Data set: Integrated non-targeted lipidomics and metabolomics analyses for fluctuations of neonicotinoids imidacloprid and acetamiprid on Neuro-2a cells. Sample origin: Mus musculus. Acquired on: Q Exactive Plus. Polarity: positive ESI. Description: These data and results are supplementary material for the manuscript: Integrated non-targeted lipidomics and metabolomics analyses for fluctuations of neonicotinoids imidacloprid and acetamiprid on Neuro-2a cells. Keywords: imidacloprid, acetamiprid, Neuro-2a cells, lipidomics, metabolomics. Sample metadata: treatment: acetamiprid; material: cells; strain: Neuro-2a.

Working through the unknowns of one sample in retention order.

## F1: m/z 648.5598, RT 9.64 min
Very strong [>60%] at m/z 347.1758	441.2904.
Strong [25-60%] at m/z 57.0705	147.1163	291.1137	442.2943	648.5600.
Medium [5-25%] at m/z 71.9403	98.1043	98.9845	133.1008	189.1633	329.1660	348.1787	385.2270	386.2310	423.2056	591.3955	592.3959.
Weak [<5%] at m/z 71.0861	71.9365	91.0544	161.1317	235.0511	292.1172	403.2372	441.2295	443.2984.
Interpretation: By mass alone: 147.1163 C11H15+, 133.1008 C10H13+, 57.0705 C4H9+.

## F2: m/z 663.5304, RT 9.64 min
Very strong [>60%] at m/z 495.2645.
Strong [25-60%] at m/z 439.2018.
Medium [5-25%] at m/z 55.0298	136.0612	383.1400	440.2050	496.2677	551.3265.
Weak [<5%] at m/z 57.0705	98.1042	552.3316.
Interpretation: Composition C39H76KO5+; not identified further. Another ion of the same compound would help confirm this. Much of the strong signal is not assigned to this ion.

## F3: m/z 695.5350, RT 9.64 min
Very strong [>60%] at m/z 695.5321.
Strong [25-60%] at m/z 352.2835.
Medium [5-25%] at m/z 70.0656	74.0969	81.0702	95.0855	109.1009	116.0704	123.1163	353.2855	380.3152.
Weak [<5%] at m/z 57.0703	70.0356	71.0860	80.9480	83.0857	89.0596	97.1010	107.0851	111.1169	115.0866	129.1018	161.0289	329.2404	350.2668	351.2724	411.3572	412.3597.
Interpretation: By mass alone: 116.0704 C5H10NO2+, 115.0866 C5H11N2O+, 111.1169 C8H15+, 109.1009 C8H13+, 107.0851 C8H11+, 97.1010 C7H13+, 95.0855 C7H11+, 89.0596 C4H9O2+, 83.0857 C6H11+, 81.0702 C6H9+, 74.0969 C4H12N+, 71.0860 C5H11+, 70.0656 C4H8N+, 57.0703 C4H9+. Possible markers: 70.0656 (proline immonium).
